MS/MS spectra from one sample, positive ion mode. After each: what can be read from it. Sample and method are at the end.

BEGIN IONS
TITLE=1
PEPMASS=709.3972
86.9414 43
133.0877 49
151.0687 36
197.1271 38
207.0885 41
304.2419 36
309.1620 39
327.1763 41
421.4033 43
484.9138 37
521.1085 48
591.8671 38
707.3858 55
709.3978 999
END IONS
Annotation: Best ion formula, uncertain: C32H62NaO15+. This ion alone may not settle the call. tR 250 s.

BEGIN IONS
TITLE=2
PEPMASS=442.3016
131.0652 47
143.1066 999 C8H15O2+
221.1344 47
239.0682 46
257.1432 50
290.1341 70
295.1164 48
314.2088 48
328.2091 70 C17H30NO5+ loss of C3H14O4
388.6806 47
425.2734 288 C20H41O9+ loss of NH3
426.2671 48 C19H40NO9+ loss of CH4
440.2486 135
442.3033 110 C20H44NO9+ precursor
END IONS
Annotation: [M+NH4]+ of C20H40O9; best candidate, uncertain: CCCCCC(=O)OCCOCCOCCOCCOCCOCCOCCO. A better scan would help confirm this. tR 252 s.
Possible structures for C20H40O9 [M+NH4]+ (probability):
- 66% CCCCCC(=O)OCCOCCOCCOCCOCCOCCOCCO
- 34% not listed

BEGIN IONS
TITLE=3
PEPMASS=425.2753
89.0572 207
117.0891 84
133.0666 58
133.0838 101
143.1069 999 C8H15O2+
165.1244 52
175.1490 54
176.0223 52
244.9956 67
367.1651 56
409.1889 63
409.2459 52
423.7016 54
423.7282 86
END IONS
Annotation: Best ion formula, uncertain: C20H41O9+. tR 252 s.

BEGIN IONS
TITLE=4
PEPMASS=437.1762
109.0999 34
119.0784 36
162.1384 37
175.1122 100 C12H15O+
235.1339 271
236.1362 51
243.1498 34
254.9841 34
317.1365 82
324.7672 34
354.6812 41
377.1573 435 C18H26NaO7+ loss of C2H4O2
378.1567 86
437.1792 999 C20H30NaO9+ precursor
END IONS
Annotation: Ion C20H30NaO9+, likely [M+Na]+ of C20H30O9; structure open. A better scan would help confirm this. tR 252 s.
Possible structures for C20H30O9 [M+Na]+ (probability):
- 6% C=C(CCOC(C)=O)CC1CC(OC(C)=O)C(OC(C)=O)C(CCOC(C)=O)O1
- 4% C=CC(CC(COC(C)=O)OC(C)=O)OC(C=C)CC(COC(C)=O)OC(C)=O
- 90% not listed

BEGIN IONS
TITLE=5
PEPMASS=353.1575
81.0679 47
131.0825 43
133.1036 45
151.1125 45
171.0138 62
175.1128 135
199.1482 47 C15H19+ loss of CH7NaO7
211.1258 47
233.1148 88 C12H18NaO3+ loss of C4H8O4
235.1310 199
293.1351 325 C14H22NaO5+ loss of C2H4O2
337.2059 45
349.0089 55
353.1554 999
END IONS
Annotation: Best ion formula, uncertain: C16H26NaO7+. tR 252 s.
Possible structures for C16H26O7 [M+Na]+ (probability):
- 8% CC(=O)OCC1OC(C)C(OC(C)=O)C(OC(C)=O)C(C)C1C
- 5% CC(=O)OCC(C)C1OC(OC(C)=O)C(OC(C)=O)C(C)C1C
- 3% CC(=O)OCC(OC(C)=O)C(C)(C)C(OC(C)=O)C1OC1(C)C (in silico)
- 84% not listed

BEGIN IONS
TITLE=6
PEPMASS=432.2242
119.0844 67 C9H11+
121.0652 91 C8H9O+
133.1021 136
157.1041 107
159.1172 57 C12H15+
175.1118 187 C12H15O+
235.1320 999 C14H19O3+ loss of C6H15NO6
236.1358 180
261.1080 55
262.9728 54
295.1561 453 C19H21NO2+•
296.1570 196
327.7089 54
390.3083 76
END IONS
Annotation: Best ion formula, uncertain: C20H34NO9+. A better scan would help confirm this. tR 253 s.

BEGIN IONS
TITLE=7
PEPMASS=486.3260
133.0863 87 C6H13O3+
143.1055 999 C8H15O2+
144.1101 77
177.1109 83 C8H17O4+
469.2965 220
470.3022 108
484.2689 44
486.3275 237 C22H48NO10+ precursor
END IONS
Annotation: Best ion formula, uncertain: C22H48NO10+. This ion alone may not settle the call. tR 254 s.

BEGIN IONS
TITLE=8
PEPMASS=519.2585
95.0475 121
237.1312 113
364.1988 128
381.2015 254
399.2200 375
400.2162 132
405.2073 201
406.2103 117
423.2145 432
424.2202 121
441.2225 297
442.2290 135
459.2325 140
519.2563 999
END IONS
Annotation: Ion formula C28H39O9+; adduct and structure open. A better scan would help confirm this. tR 254 s.

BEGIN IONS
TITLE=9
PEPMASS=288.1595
95.0864 34
121.9399 31
138.1278 133 C9H16N+ loss of C8H6O3
151.1142 31
154.1236 69
155.1282 30
166.1229 553 C10H16NO+ loss of C7H6O2
167.1239 127
168.1284 47
213.1499 64 C15H19N+•
227.1953 50
252.9276 29
270.1482 41 C17H20NO2+ loss of H2O
288.1607 999 C17H22NO3+ precursor
END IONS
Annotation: Ion C17H22NO3+, likely [M+H]+ of C17H21NO3; structure open. tR 255 s.

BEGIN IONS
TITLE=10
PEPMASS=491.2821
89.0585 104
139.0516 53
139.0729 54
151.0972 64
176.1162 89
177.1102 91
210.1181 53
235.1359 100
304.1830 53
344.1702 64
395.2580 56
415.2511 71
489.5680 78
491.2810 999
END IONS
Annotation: Best ion formula, uncertain: C22H44NaO10+. This ion alone may not settle the call. tR 255 s.

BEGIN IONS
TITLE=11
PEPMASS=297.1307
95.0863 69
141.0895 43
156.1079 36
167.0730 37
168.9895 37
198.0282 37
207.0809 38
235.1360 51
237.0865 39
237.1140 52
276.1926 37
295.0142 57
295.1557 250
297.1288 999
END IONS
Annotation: Best ion formula, uncertain: C13H22NaO6+. A better scan would help confirm this. tR 256 s.

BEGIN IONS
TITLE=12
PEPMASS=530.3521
89.0601 55 C4H9O2+
133.0841 50
143.1067 999 C8H15O2+
144.1091 78
513.3293 268
514.3270 61
527.2471 43
530.3552 353 C24H52NO11+ precursor
END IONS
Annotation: Ion C24H52NO11+, likely [M+NH4]+ of C24H48O11; structure open. Class: Fatty Acyls. A better scan would help confirm this. tR 256 s.
Possible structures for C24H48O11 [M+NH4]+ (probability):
- 39% CCCCCC(=O)OCCOCCOCCOCCOCCOCCOCCOCCOCCO
- 6% CCC(C)CC(=O)OCCOCCOCCOCCOCCOCCOCCOCCOCCO (in silico)
- 55% not listed

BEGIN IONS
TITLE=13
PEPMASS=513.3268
87.0404 65
89.0588 46 C4H9O2+
133.0843 68
143.1067 999 C8H15O2+
144.1101 203
177.1063 55
178.1161 70
191.0883 44
221.1391 48 C10H21O5+
245.1193 53
421.2048 43
453.2488 44
503.0504 44
513.3289 107 C24H49O11+ precursor
END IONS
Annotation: Best ion formula, uncertain: C24H49O11+. tR 257 s.

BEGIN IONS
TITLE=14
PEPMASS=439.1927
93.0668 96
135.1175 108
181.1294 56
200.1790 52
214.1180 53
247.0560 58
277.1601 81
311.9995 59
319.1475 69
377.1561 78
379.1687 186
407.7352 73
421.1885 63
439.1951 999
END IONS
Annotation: Best ion formula, uncertain: C20H32NaO9+. A better scan would help confirm this. tR 258 s.

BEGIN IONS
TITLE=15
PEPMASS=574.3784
86.9493 105
89.0577 119
119.0703 105 C5H11O3+
121.1034 103
133.0847 248 C6H13O3+
143.1057 999 C8H15O2+
177.1129 182
187.0237 103 C7H7O6+
222.0588 113
265.1634 132 C12H25O6+
431.2889 127
557.3481 451
571.2713 206
574.3823 812 C26H56NO12+ precursor
END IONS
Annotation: Best ion formula, uncertain: C26H56NO12+. tR 260 s.

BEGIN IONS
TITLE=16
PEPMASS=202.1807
85.1011 23 C6H13+ loss of C5H11NO2
97.0658 18
98.9720 15
126.9597 15
131.9695 18
136.0542 23
156.1729 81
159.9621 13
174.0680 17
174.1845 300 C10H24NO+ loss of CO
175.1877 30
184.1698 70 C11H22NO+ loss of H2O
187.0678 18
202.1798 999 C11H24NO2+ precursor
END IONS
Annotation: Ion C11H24NO2+, likely [M+H]+ of C11H23NO2; structure open. A better scan would help confirm this. tR 260 s.

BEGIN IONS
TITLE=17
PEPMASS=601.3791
89.0591 421 C4H9O2+
133.0861 223 C6H13O3+
143.1062 999 C8H15O2+
149.0413 89
177.1093 171
211.1268 119
265.1663 151
275.1917 109
289.1523 89
379.6995 144
379.8384 89
385.2204 109
599.2291 99
601.3874 166
END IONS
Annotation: Best ion formula, uncertain: C28H57O13+. A better scan would help confirm this. tR 262 s.

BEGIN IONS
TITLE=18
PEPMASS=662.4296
87.0442 94 C4H7O2+
89.0571 150
99.0793 138 C6H11O+
133.0867 242 C6H13O3+
143.1069 999 C8H15O2+
165.1233 90
385.1911 82
610.3647 82
645.4028 119 C30H61O14+ loss of NH3
659.9938 87
660.2524 85
660.3739 172
660.4160 123
662.4329 535 C30H64NO14+ precursor
END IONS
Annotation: Ion C30H64NO14+, likely [M+NH4]+ of C30H60O14; structure open. A better scan would help confirm this. tR 263 s.
Possible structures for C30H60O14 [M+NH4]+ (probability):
- 38% CCCCCC(=O)OCCOCCOCCOCCOCCOCCOCCOCCOCCOCCOCCOCCO
- 62% not listed

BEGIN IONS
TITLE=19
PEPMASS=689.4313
79.0533 142 C6H7+
89.0584 263
143.1059 999 C8H15O2+
169.1230 99 C10H17O2+
189.0387 96 C7H9O6+
221.1410 123
240.1560 104
260.1672 99
261.1682 96 C13H25O5+
365.1828 120
408.1464 93
637.7984 131
683.8880 104
687.3375 197
END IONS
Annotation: Best ion formula, uncertain: C32H65O15+. This ion alone may not settle the call. tR 264 s.

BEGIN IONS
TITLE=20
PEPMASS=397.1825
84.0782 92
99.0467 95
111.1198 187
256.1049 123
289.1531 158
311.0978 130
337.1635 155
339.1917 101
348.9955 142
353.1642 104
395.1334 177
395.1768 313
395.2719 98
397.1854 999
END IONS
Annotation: Best ion formula, uncertain: C18H30NaO8+. This spectrum alone may not be enough to confirm it. Much of the strong signal is not assigned to this ion. tR 264 s.

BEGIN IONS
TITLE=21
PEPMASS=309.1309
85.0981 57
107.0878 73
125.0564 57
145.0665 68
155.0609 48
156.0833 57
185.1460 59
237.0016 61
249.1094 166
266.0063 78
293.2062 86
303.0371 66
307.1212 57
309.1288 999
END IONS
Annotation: Best ion formula, uncertain: C14H22NaO6+. tR 270 s.

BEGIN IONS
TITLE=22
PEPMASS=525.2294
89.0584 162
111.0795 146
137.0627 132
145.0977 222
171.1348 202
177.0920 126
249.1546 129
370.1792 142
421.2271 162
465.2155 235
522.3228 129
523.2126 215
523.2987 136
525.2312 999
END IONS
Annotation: Best ion formula, uncertain: C24H38NaO11+. A better scan would help confirm this. tR 272 s.

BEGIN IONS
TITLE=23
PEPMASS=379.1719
79.0527 65
105.0433 52
121.0991 258
135.0774 101 C7H12NaO+
177.1253 177 C10H18NaO+
178.1309 72
237.1494 310 C14H21O3+ loss of C4H7NaO4
241.1399 67 C11H22NaO4+ loss of C7H6O3
301.1670 93
319.1514 478 C16H24NaO5+ loss of C2H4O2
320.1624 99 C18H24O5+•
344.2560 50
361.2789 76
379.1714 999 C18H28NaO7+ precursor
END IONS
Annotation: Ion C18H28NaO7+, likely [M+Na]+ of C18H28O7; structure open. A better scan would help confirm this. tR 273 s.

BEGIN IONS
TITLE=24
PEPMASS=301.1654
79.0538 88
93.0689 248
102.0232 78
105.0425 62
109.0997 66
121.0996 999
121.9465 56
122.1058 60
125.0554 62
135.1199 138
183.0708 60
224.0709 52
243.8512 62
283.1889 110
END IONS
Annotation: Best ion formula, uncertain: C15H25O6+. A better scan would help confirm this. Much of the strong signal is not assigned to this ion. tR 275 s.

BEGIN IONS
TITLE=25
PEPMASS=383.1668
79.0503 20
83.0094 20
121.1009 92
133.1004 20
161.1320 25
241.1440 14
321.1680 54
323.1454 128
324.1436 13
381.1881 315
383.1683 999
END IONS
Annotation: Ion C17H28NaO8+, likely [M+Na]+ of C17H28O8; structure open. tR 275 s.

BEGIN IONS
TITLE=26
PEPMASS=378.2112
81.0679 156
93.0672 190
121.1012 999 C9H13+
161.1385 144
163.1451 130
177.1267 147 C12H17O+
179.1408 371
181.1196 136
239.1649 535 C14H23O3+ loss of C3H9NO5
240.1729 127
241.1458 144 C16H19NO+•
299.1864 376 C16H27O5+ loss of CH5NO3
301.1637 580 C15H25O6+ loss of C2H7NO2
321.1602 218
END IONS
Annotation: Ion C17H32NO8+, likely [M+NH4]+ of C17H28O8; structure open. A better scan would help confirm this. tR 276 s.

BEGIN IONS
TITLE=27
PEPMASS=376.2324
121.0993 950
125.0996 130
135.1145 182
161.1319 999 C12H17+
179.1469 285
180.1480 92
183.0997 176
239.1649 602 C14H23O3+ loss of C4H11NO4
259.1499 95
299.1859 752 C16H27O5+ loss of C2H7NO2
300.1880 125
301.1645 106 C15H25O6+ loss of C3H9NO
311.2207 98
376.2303 92 C18H34NO7+ precursor
END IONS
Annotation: Ion C18H34NO7+, likely [M+NH4]+ of C18H30O7; structure open. A better scan would help confirm this. tR 276 s.

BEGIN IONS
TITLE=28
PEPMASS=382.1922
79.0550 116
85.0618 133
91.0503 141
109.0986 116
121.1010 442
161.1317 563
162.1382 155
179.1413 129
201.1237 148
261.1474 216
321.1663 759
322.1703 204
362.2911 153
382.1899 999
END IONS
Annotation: Low-mass fragments fit 161.1317 C12H17+, 121.1010 C9H13+, 79.0550 C6H7+. tR 276 s.

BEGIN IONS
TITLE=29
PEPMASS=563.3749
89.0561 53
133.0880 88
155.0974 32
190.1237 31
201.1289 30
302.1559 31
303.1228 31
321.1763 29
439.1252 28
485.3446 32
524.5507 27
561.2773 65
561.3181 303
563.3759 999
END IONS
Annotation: Best ion formula, uncertain: C27H56NaO10+. This ion alone may not settle the call. tR 278 s.

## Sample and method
Sample origin: Homo sapiens
Acquired on: maXis
Study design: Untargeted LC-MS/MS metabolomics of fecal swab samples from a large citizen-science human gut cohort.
Clinical group: unhealthy (not otherwise specified)
Extract: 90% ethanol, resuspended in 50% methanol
Material: feces
Title: AmericanGut3K dataset
